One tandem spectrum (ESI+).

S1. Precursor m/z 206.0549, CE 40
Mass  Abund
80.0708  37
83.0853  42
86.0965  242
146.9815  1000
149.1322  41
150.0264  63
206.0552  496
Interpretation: [M+Na]+ of C5H14NO4P, probably Phosphocholine, C[N+](C)(C)CCOP(=O)([O-])O. (p = 0.77). Retention time: 1.3 min.
Peak assignments: 86.0965: C5H12N+; 146.9815: C2H5NaO4P+ (C3H9N lost); 206.0552: precursor
Structure candidates for C5H14NO4P [M+Na]+, most likely first: Phosphocholine, C[N+](C)(C)CCOP(=O)([O-])O, p=0.77; not listed, p=0.23

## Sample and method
Species: Homo sapiens
Acquired on: Thermo Orbitrap Exploris 120
Method: positive ion mode, C18
Material: whole blood
Run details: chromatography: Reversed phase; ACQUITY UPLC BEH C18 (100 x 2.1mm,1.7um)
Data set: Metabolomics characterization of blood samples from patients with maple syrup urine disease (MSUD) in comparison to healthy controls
